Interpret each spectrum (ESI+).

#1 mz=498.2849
184.0732; 100 [C5H15NO4P+] | 185.0771; 35 | 313.2724; 31 | 88.0392; 16 [C3H6NO2+] | 86.0965; 15 [C5H12N+] | 155.0104; 15 [C3H8O5P+] | 106.0498; 8 [C3H8NO3+] | 186.0773; 5 | 487.9995; 4 | 57.0703; 4 | 354.2680; 4 | 174.8001; 4 | 71.0854; 4 | 222.0180; 4
Annotation?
Tentatively the lipid LPS 16:0 (C22H44NO9P, [M+H]+). Confidence 0.55. Observed at 6.1 min.

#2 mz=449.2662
155.0104; 100 [C3H8O5P+] | 136.9999; 87 [C3H6O4P+] | 313.2730; 63 [C19H37O3+ (C3H5O4P lost)] | 98.9842; 40 [H4O4P+] | 449.2678; 37 [C22H42O7P+ precursor] | 57.0703; 35 [C4H9+] | 71.0858; 30 [C5H11+] | 95.0855; 24 [C7H11+] | 57.0339; 22 [C3H5O+] | 193.0262; 18 [C6H10O5P+] | 83.0858; 17 [C6H11+] | 85.1016; 16 [C6H13+] | 81.0703; 14 [C6H9+] | 211.0369; 12 [C6H12O6P+] | 109.1016; 11 [C8H13+] | 69.0704; 9 [C5H9+] | 67.0548; 6 [C5H7+] | 97.1015; 5 [C7H13+] | 123.1176; 4 [C9H15+] | 278.2851; 3 | 193.7795; 3 | 320.3966; 3 | 59.9186; 2
Best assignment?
Tentative composition C22H42O7P+. Another ion of the same compound would help confirm this. Confidence 0.60. Observed at 6.4 min.

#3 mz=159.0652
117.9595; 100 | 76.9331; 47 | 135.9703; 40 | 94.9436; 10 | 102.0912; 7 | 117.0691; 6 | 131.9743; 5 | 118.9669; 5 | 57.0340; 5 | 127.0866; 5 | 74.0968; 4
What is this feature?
Likely inorganic or metal-containing ion. Confidence 0.80. Observed at 6.5 min.

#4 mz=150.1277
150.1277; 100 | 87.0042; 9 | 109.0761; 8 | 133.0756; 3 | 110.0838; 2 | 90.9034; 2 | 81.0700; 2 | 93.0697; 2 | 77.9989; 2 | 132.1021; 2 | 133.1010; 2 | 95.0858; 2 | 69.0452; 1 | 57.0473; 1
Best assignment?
The ion is C10H16N+. Observed at 6.3 min.

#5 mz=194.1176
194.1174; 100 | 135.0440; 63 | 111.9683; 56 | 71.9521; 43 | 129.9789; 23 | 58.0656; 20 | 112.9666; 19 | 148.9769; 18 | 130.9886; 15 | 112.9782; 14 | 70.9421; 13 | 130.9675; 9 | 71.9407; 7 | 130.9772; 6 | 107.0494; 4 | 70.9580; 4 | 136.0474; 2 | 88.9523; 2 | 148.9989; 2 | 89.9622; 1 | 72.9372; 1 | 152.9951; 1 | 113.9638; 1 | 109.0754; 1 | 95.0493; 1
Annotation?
C11H16NO2+; most likely C11H16NO2 as [M]+. No structure assigned. Some main peaks are unassigned, so the spectrum may be mixed. Observed at 6.2 min.

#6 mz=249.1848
249.1841; 100 [C16H25O2+ precursor] | 193.1222; 76 [C12H17O2+ (*c1cc(C(C)=O)cc(C(C)(C)C)c1O)] | 57.0703; 17 [C4H9+ (*C(C)(C)C)] | 137.0592; 8 [C8H9O2+ (C8H16 lost)] | 194.1253; 3 | 97.0182; 2
Best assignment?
Likely 3',5'-Bis(tert-butyl)-4'-hydroxyacetophenone, CC(=O)c1cc(C(C)(C)C)c(O)c(C(C)(C)C)c1 (C16H24O2, [M+H]+). Confidence 0.76. Observed at 6.3 min.
Structure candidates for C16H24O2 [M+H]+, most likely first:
- 3',5'-Bis(tert-butyl)-4'-hydroxyacetophenone, CC(=O)c1cc(C(C)(C)C)c(O)c(C(C)(C)C)c1, p=0.76
- 1-(3,5-ditert-butyl-2-hydroxyphenyl)ethanone, CC(=O)c1cc(C(C)(C)C)cc(C(C)(C)C)c1O, p=0.03
- 7-tert-butyl-2,2,8-trimethyl-3,4-dihydrochromen-6-ol, Cc1c2c(cc(O)c1C(C)(C)C)CCC(C)(C)O2, p=0.03
- none of these, p=0.18

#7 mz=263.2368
263.2367; 100 [C18H31O+ precursor] | 95.0855; 58 [C7H11+ (C11H20O lost)] | 81.0700; 55 [C6H9+ (C12H22O lost)] | 245.2261; 37 [C18H29+ (H2O lost)] | 109.1012; 36 [C8H13+ (C10H18O lost)] | 67.0546; 31 [C5H7+ (C13H24O lost)] | 121.1011; 25 [C9H13+ (C9H18O lost)] | 149.1323; 24 [C11H17+ (C7H14O lost)] | 135.1167; 20 [C10H15+ (C8H16O lost)] | 93.0699; 17 [C7H9+ (C11H22O lost)] | 123.1167; 16 [C9H15+ (C9H16O lost)] | 107.0857; 15 [C8H11+ (C10H20O lost)] | 147.1166; 13 [C11H15+ (C7H16O lost)] | 133.1014; 13 [C10H13+ (C8H18O lost)] | 119.0857; 11 [C9H11+ (C9H20O lost)] | 69.0702; 11 [C5H9+ (C13H22O lost)] | 163.1475; 11 [C12H19+ (C6H12O lost)] | 57.0703; 10 [C4H9+] | 161.1326; 10 [C12H17+ (C6H14O lost)] | 83.0857; 10 [C6H11+ (C12H20O lost)] | 105.0697; 9 [C8H9+ (C10H22O lost)] | 79.0544; 7 [C6H7+ (C12H24O lost)] | 175.1483; 7 [C13H19+ (C5H12O lost)] | 97.1012; 7 [C7H13+ (C11H18O lost)] | 189.1634; 6 [C14H21+ (C4H10O lost)] | 97.0650; 6 [C6H9O+ (C12H22 lost)] | 137.1324; 3 [C10H17+ (C8H14O lost)] | 246.2306; 3 | 55.0547; 3 [C4H7+] | 71.0858; 3 [C5H11+ (C13H20O lost)] | 91.0542; 3 [C7H7+ (C11H24O lost)] | 111.0805; 2 [C7H11O+ (C11H20 lost)] | 151.1478; 2 | 71.0497; 2 | 165.1645; 2 | 96.0888; 2
Annotation?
The ion is C18H31O+. Likely class: Fatty Acyls. Confidence 1.00. Observed at 6.4 min.

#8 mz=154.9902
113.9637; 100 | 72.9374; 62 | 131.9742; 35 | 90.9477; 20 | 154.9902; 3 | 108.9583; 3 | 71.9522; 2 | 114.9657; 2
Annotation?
Likely inorganic or metal-containing ion. Confidence 0.80. Observed at 6.4 min.

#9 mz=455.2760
155.0103; 100 [C3H8O5P+] | 98.9841; 44 [H4O4P+] | 173.0212; 11 [C3H10O6P+] | 229.0468; 10 [C6H14O7P+] | 83.0856; 8 [C6H11+] | 97.1011; 7 [C7H13+] | 69.0702; 6 [C5H9+] | 57.0339; 6 [C3H5O+] | 71.0858; 5 [C5H11+] | 57.0704; 4 [C4H9+] | 313.2738; 3 | 85.1012; 3 | 111.1167; 3 | 81.0700; 2 | 62.0604; 1 | 95.0855; 1 | 156.0140; 1 | 109.1011; 1 | 55.0547; 1 | 314.2746; 1
Best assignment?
Tentatively the lipid LPG O-15:1 (C21H43O8P, [M+H]+). Confidence 0.51. Observed at 6.3 min.

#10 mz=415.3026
415.3028; 100 [C21H44NaO6+ precursor] | 115.0365; 39 [C3H8NaO3+] | 267.8386; 3 | 397.3061; 3 | 160.1971; 2 | 59.9407; 2 | 67.9202; 2 | 82.0668; 2 | 76.9847; 2 | 90.8786; 2 | 67.9690; 2
Identity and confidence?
Tentative composition C21H44NaO6+. A better scan would help confirm this. Confidence 0.88. Observed at 6.4 min.

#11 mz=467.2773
313.2731; 100 [C19H37O3+ (C3H7O5P lost)] | 155.0105; 63 [C3H8O5P+] | 71.0859; 25 [C5H11+] | 57.0704; 23 [C4H9+] | 95.0855; 22 [C7H11+] | 98.9840; 16 [H4O4P+] | 314.2783; 12 | 83.0856; 8 [C6H11+] | 85.1013; 8 [C6H13+] | 81.0703; 6 [C6H9+] | 109.1015; 6 [C8H13+] | 327.2898; 6 [C20H39O3+ (C2H5O5P lost)] | 449.2646; 6 [C22H42O7P+ (H2O lost)] | 313.3077; 5 | 97.1010; 5 [C7H13+] | 57.0340; 4 [C3H5O+] | 67.0546; 4 [C5H7+] | 460.3727; 4 | 69.0702; 4 | 303.8535; 3 | 404.1227; 3 | 100.1175; 3 | 108.9573; 3 | 52.9125; 3
Best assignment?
Tentative composition C22H44O8P+. Likely class: Glycerophospholipids. Confidence 0.68. Observed at 6.4 min.

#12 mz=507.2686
195.0026; 100 [C3H9NaO6P+] | 313.2738; 51 [C19H37O3+ (C3H8NaO6P lost)] | 507.2697; 41 [C22H45NaO9P+ precursor] | 176.9926; 39 [C3H7NaO5P+] | 71.0859; 11 [C5H11+] | 466.3401; 8 | 57.0704; 8 [C4H9+] | 95.0852; 7 [C7H11+] | 498.8945; 6 | 465.3341; 6 | 59.9520; 6 | 85.1012; 6 [C6H13+] | 119.9181; 5 | 79.0465; 4
What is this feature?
Tentatively the lipid LPG 16:0 (C22H45O9P, [M+Na]+). Confidence 0.56. Observed at 6.4 min.

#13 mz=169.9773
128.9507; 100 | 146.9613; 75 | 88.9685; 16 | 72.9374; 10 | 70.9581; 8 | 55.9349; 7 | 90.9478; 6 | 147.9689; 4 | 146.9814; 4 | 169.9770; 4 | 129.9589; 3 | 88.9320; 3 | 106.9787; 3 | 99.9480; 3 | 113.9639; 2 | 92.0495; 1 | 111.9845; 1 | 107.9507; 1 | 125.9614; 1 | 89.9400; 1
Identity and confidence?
Likely inorganic or metal-containing ion. Confidence 0.80. Observed at 6.2 min.

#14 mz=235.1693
235.1687; 100 [C15H23O2+ precursor] | 179.1067; 30 [C11H15O2+ (*c1cc(C=O)cc(C(C)(C)C)c1O)] | 57.0704; 20 [C4H9+ (*C(C)(C)C)] | 180.1092; 1 | 211.9394; 1 | 123.0435; 1 | 104.9260; 1 | 177.2141; 1 | 80.1044; 1 | 105.1301; 1
Annotation?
Likely 3,5-Ditert-butyl-4-hydroxybenzaldehyde, CC(C)(C)c1cc(C=O)cc(C(C)(C)C)c1O (C15H22O2, [M+H]+). Confidence 0.88. Observed at 6.3 min.
Structure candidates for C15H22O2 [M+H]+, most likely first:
- 3,5-Ditert-butyl-4-hydroxybenzaldehyde, CC(C)(C)c1cc(C=O)cc(C(C)(C)C)c1O, p=0.88
- 3,5-Di-tert-butylsalicylaldehyde, CC(C)(C)c1cc(C=O)c(O)c(C(C)(C)C)c1, p=0.06
- none of these, p=0.06

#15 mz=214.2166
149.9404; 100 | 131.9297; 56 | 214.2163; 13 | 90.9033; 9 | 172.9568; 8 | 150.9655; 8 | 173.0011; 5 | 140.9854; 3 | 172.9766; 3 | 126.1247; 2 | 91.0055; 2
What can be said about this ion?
Likely inorganic or metal-containing ion. Confidence 0.80. Observed at 6.3 min.

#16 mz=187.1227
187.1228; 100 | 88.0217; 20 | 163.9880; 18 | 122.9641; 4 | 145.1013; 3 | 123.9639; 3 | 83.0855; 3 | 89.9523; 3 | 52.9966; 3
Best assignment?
Tentative composition C12H15N2+. A better scan would help confirm this. Observed at 6.2 min.

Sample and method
Sample origin: Rattus
Mass spectrometer: Q Exactive
Preparation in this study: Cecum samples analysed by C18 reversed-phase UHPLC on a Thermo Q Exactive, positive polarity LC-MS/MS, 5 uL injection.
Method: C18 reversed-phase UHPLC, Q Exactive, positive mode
Material: cecum
Study: SEED - Rat Cecum
Keywords: SEED, CMI, rat, cecum
